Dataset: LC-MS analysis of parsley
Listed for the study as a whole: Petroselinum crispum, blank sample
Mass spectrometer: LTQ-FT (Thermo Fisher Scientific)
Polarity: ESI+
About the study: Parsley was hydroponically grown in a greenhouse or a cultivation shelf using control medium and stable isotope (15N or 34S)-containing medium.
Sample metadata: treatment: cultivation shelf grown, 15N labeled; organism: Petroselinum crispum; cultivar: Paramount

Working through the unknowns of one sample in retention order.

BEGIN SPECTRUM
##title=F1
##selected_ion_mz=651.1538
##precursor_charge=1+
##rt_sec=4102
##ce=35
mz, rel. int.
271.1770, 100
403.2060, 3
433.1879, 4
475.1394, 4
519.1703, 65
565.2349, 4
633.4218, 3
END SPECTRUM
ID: Tentative formulas, best first: C23H32N4O16P+, score 0.11. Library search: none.

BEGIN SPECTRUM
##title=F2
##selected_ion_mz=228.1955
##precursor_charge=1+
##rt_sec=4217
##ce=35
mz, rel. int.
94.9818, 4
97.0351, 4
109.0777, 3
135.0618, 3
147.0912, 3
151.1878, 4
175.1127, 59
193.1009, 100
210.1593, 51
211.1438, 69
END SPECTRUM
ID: Best ion formula, uncertain: C13H26NO2+. This scan alone may not settle the call. Much of the strong signal is not assigned to this ion.

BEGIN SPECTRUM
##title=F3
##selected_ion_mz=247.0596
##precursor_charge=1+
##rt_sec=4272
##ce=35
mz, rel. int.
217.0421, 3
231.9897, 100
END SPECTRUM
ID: Ion formula C13H11O5+; adduct and structure open. This scan alone may not settle the call. Much of the strong signal is not assigned to this ion.

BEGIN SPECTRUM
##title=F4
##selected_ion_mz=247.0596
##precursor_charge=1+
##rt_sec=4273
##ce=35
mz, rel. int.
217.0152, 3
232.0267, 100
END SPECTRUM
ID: Ion formula C13H11O5+; adduct and structure open. This scan alone may not settle the call. Much of the strong signal is not assigned to this ion.

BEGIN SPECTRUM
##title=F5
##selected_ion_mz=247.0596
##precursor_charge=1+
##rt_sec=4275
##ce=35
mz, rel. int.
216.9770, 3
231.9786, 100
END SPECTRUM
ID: Ion formula C13H11O5+; adduct and structure open. This scan alone may not settle the call. Much of the strong signal is not assigned to this ion.

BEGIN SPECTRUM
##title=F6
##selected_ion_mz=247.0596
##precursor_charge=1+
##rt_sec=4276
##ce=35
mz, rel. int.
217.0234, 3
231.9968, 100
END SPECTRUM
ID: Ion formula C13H11O5+; adduct and structure open. This scan alone may not settle the call. Much of the strong signal is not assigned to this ion.

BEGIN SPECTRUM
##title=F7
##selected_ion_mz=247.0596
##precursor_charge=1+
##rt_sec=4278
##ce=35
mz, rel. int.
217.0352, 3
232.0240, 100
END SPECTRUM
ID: Ion formula C13H11O5+; adduct and structure open. This scan alone may not settle the call. Much of the strong signal is not assigned to this ion.

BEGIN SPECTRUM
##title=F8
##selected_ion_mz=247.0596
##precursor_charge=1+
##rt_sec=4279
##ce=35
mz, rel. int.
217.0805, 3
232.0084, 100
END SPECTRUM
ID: Ion formula C13H11O5+; adduct and structure open. This scan alone may not settle the call. Much of the strong signal is not assigned to this ion.

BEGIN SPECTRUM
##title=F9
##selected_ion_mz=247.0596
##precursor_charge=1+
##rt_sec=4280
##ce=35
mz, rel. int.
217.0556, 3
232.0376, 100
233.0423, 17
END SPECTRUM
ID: [M+H]+ of C13H10O5; a weak lead is Isopimpinellin, COc1c2ccoc2c(OC)c2oc(=O)ccc12 or something close to it. This scan alone may not settle the call. (p = 0.58).
Chance of each structure for C13H10O5 [M+H]+: 0.48 Isopimpinellin, COc1c2ccoc2c(OC)c2oc(=O)ccc12; 0.07 5,6-dimethoxyfuro[2,3-h]chromen-2-one, COc1c(OC)c2occc2c2oc(=O)ccc12; 0.05 4,9-dimethoxyfuro[3,2-g]chromen-5-one, COc1c2occc2c(OC)c2c(=O)ccoc12; 0.04 4,9-dimethoxyfuro[2,3-g]chromen-6-one, COc1c2ccc(=O)oc2c(OC)c2ccoc12; 0.04 3,4-dimethoxyfuro[3,2-g]chromen-7-one, COc1coc2cc3oc(=O)ccc3c(OC)c12; 0.32 not listed
Annotated peaks: 232.0376 C12H8O5+•

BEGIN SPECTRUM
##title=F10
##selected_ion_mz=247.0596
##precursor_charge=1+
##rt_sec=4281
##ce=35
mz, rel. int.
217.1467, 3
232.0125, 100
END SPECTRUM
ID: Ion formula C13H11O5+; adduct and structure open. This scan alone may not settle the call. Much of the strong signal is not assigned to this ion.

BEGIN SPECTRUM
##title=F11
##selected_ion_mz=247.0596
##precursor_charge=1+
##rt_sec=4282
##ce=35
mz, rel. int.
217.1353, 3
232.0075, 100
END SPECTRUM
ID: Ion formula C13H11O5+; adduct and structure open. This scan alone may not settle the call. Much of the strong signal is not assigned to this ion.

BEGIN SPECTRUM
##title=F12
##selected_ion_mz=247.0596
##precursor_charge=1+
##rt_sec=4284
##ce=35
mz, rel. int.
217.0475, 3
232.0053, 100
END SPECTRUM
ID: Ion formula C13H11O5+; adduct and structure open. This scan alone may not settle the call. Much of the strong signal is not assigned to this ion.

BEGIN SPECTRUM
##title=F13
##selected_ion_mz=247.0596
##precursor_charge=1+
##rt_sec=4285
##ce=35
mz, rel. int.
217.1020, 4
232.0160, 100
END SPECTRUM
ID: Ion formula C13H11O5+; adduct and structure open. This scan alone may not settle the call. Much of the strong signal is not assigned to this ion.

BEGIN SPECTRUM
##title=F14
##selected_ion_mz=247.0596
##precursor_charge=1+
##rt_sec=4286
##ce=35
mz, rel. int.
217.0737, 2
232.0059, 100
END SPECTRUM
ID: Ion formula C13H11O5+; adduct and structure open. This scan alone may not settle the call. Much of the strong signal is not assigned to this ion.

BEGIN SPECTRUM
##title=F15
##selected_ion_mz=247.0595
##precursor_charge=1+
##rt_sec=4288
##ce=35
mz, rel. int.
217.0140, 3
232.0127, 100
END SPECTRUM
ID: Ion formula C13H11O5+; adduct and structure open. This scan alone may not settle the call. Much of the strong signal is not assigned to this ion.

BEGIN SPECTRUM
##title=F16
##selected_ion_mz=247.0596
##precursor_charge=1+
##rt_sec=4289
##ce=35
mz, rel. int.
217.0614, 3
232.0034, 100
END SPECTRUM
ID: Ion formula C13H11O5+; adduct and structure open. This scan alone may not settle the call. Much of the strong signal is not assigned to this ion.

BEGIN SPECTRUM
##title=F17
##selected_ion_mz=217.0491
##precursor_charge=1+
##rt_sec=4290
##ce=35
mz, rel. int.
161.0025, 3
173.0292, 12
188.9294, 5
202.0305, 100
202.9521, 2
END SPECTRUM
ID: Ion formula C12H9O4+; adduct and structure open. This scan alone may not settle the call. Much of the strong signal is not assigned to this ion.

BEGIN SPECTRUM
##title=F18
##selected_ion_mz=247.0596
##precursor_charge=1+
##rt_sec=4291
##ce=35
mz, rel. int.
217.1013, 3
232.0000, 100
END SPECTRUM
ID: Ion formula C13H11O5+; adduct and structure open. This scan alone may not settle the call. Much of the strong signal is not assigned to this ion.

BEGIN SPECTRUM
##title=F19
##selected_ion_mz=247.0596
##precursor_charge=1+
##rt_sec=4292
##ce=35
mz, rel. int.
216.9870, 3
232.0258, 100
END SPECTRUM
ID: Ion formula C13H11O5+; adduct and structure open. This scan alone may not settle the call. Much of the strong signal is not assigned to this ion.

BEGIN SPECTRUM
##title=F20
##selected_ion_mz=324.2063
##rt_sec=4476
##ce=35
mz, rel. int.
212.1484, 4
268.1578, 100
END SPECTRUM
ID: Best ion formula, uncertain: C20H26N3O+. This scan alone may not settle the call. (p = 0.88).
Annotated peaks: 268.1578 C17H20N2O+•

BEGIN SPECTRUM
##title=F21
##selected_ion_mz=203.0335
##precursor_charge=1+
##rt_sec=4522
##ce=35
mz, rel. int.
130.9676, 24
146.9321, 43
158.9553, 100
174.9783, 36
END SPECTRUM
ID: Likely inorganic or metal-containing ion. (p = 0.65)

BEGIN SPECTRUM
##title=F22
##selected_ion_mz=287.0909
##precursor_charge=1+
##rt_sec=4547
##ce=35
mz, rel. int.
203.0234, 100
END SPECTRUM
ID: Best ion formula, uncertain: C16H15O5+. This scan alone may not settle the call. Much of the strong signal is not assigned to this ion.

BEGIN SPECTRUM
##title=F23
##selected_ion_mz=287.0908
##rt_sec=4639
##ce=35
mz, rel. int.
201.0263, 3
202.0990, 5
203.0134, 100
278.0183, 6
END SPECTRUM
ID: Tentative formulas, best first: C16H15O5+, score 0.81. Top candidate: [M+H]+ of C16H14O5. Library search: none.

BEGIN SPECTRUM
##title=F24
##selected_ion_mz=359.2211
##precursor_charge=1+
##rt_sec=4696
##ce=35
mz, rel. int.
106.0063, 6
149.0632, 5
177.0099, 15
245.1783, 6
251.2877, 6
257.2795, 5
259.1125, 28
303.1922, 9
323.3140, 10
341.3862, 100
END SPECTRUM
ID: Best ion formula, uncertain: C22H31O4+. This scan alone may not settle the call. Much of the strong signal is not assigned to this ion.

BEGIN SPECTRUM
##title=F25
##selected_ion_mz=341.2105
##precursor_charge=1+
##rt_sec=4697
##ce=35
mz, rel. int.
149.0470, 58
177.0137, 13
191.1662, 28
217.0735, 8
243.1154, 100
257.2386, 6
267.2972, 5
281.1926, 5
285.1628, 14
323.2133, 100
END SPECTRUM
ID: Best ion formula, uncertain: C22H29O3+. This scan alone may not settle the call. Much of the strong signal is not assigned to this ion.

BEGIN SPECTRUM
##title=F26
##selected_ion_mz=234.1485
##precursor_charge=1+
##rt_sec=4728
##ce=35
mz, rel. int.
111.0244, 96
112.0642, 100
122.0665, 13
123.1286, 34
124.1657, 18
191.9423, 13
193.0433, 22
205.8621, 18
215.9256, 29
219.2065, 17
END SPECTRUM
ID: Best ion formula, uncertain: C14H20NO2+. This scan alone may not settle the call. Much of the strong signal is not assigned to this ion. The spectrum may be mixed.

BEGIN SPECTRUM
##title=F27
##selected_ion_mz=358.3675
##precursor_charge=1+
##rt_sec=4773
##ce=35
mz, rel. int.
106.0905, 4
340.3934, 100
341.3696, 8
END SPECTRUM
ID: Best ion formula, uncertain: C22H48NO2+. This scan alone may not settle the call. Much of the strong signal is not assigned to this ion.

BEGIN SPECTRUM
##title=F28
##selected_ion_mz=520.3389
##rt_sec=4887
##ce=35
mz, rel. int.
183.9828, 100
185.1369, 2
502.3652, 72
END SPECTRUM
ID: Best ion formula, uncertain: C26H51NO7P+. This scan alone may not settle the call. Much of the strong signal is not assigned to this ion. The spectrum may be mixed.

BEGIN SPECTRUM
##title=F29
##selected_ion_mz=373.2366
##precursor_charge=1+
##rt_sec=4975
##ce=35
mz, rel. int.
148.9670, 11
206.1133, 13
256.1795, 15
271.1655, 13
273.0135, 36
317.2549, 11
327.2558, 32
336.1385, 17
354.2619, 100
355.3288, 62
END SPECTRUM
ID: Best ion formula, uncertain: C23H33O4+. This ion alone may not settle the call. Much of the strong signal is not assigned to this ion.

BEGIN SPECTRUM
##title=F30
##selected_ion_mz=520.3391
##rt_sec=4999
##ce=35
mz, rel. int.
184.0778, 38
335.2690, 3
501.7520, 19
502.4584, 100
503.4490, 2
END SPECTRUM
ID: Best ion formula, uncertain: C26H51NO7P+. Much of the strong signal is not assigned to this ion.

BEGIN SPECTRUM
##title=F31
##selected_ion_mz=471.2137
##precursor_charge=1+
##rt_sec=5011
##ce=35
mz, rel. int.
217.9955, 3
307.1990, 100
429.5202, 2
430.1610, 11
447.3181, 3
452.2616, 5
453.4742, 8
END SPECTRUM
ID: Tentative formulas, best first: C25H31N2O7+, score 0.08. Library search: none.

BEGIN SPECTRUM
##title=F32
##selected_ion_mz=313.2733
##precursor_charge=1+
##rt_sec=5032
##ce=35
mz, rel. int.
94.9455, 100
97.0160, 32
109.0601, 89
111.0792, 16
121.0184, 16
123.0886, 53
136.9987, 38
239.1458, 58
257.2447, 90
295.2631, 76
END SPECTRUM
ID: Best ion formula, uncertain: C19H37O3+. Much of the strong signal is not assigned to this ion.

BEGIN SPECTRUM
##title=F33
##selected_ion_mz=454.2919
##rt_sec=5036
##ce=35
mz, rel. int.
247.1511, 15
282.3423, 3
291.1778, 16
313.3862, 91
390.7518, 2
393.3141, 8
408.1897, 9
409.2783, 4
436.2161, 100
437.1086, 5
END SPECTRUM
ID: Best ion formula, uncertain: C21H45NO7P+. This scan alone may not settle the call. Much of the strong signal is not assigned to this ion.

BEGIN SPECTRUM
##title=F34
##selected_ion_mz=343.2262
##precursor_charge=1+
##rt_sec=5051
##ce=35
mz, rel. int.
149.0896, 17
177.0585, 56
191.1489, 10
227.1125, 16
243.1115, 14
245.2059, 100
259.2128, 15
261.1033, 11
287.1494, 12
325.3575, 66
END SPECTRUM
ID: Best ion formula, uncertain: C22H31O3+. This scan alone may not settle the call. Much of the strong signal is not assigned to this ion.
